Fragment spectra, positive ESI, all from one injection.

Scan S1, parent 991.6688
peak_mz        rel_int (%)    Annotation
478.2944       19             C30H40NO4+
496.2872       100
510.2882       7              C27H46NO4P2+
599.3602       32
Result: The ion is C48H101N2O14P2+. This scan alone may not settle the call. (p = 0.96). RT 7.6 min.

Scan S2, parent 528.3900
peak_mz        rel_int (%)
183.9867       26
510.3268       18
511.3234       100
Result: Tentative composition C29H54NO7+. This scan alone may not settle the call. Some main peaks are unassigned, so the spectrum may be mixed. RT 7.7 min.

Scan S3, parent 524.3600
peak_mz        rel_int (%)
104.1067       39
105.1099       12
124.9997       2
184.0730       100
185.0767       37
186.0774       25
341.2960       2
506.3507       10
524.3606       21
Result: Tentative composition C26H53NO7P+. The selected precursor is its M+2 isotope peak. (p = 0.76). RT 7.7 min.

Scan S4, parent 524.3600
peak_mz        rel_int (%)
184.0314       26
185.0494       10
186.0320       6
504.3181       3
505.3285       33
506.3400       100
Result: Tentative composition C26H53NO7P+. The selected precursor is its M+2 isotope peak. RT 7.7 min.

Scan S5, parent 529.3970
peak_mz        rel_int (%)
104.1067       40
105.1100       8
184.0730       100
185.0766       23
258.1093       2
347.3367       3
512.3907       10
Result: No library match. Candidate ion formulas, none certain: C25H58N2O7P+ (73% of fragment height). Low-mass fragments fit 104.1067 C5H14NO+. Commonly read as 104.1067 (choline), though other structures fit. RT 7.8 min.

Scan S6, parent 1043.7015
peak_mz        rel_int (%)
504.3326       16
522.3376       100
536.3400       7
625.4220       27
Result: The ion is C52H105N2O14P2+. This scan alone may not settle the call. Some main peaks are unassigned, so the spectrum may be mixed. RT 7.8 min.

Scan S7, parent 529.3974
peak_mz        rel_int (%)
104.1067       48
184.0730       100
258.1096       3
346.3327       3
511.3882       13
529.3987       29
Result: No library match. Candidate ion formulas, none certain: C32H53N2O4+ (89% of fragment height). Top candidate: [M+H]+ of C32H52N2O4. Under C32H53N2O4+: peaks explained: 511.3882 C32H51N2O3+, 104.1067 C5H14NO+. Neutral losses: H2O to 511.3882. RT 7.9 min.

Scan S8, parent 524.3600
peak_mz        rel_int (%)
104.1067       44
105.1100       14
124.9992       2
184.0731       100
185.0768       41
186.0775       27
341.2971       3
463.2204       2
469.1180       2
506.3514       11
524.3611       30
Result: The ion is C26H53NO7P+. The selected precursor is its M+2 isotope peak. (p = 0.96). RT 7.9 min.

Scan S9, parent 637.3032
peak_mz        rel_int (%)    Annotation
337.0232       6              C11H15O8P2+
393.0859       15             C15H23O8P2+
469.1167       4
525.1793       34             C25H35O8P2+
581.2421       100            C29H43O8P2+
637.3050       15             C33H51O8P2+ (precursor)
Result: Tentative composition C33H51O8P2+. This ion alone may not settle the call. (p = 0.75). RT 8.0 min.

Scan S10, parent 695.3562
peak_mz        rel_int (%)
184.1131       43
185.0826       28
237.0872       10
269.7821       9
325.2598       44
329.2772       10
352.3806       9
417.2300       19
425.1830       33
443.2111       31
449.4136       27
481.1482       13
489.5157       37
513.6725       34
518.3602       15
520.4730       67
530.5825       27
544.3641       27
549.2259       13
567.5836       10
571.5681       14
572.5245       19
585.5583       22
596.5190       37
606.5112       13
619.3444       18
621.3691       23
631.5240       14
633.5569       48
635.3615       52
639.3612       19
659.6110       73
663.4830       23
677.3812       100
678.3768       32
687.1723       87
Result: Tentative composition C35H57N2O8P2+. This ion alone may not settle the call. RT 8.0 min.

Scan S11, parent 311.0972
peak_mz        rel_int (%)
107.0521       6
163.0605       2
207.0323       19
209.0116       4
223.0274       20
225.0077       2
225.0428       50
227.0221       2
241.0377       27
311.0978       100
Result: Likely siloxane background ion. (p = 0.95). RT 8.2 min.

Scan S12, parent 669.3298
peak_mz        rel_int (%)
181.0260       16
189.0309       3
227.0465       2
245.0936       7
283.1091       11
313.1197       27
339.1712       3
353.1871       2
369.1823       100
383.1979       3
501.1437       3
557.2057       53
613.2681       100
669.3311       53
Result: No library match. Candidate ion formulas, none certain: C34H55O9P2+ (100% of fragment height). Neutral losses: C4H8 to 613.2681. RT 8.2 min.

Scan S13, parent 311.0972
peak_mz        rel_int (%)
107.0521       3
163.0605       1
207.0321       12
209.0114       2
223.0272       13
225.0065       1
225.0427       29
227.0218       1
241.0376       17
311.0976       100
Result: Likely siloxane background ion. (p = 0.95). RT 8.3 min.

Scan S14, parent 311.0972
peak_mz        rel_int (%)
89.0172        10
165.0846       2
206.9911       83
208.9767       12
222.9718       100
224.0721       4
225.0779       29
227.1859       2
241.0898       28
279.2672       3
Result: Likely siloxane background ion. This scan alone may not settle the call. (p = 0.93). RT 8.3 min.

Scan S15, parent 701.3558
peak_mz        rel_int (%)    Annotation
189.0313       16             C7H10O4P+
241.0628       24             C11H14O4P+
245.0938       40             C11H18O4P+
246.0970       3
301.1563       4
345.1464       2
371.1983       2
401.2088       100            C20H34O6P+
402.2119       13
Result: Tentative composition C35H59O10P2+. (p = 0.75). RT 8.4 min.

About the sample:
Source: Homo sapiens
MS platform: LTQ Velos ETD
Study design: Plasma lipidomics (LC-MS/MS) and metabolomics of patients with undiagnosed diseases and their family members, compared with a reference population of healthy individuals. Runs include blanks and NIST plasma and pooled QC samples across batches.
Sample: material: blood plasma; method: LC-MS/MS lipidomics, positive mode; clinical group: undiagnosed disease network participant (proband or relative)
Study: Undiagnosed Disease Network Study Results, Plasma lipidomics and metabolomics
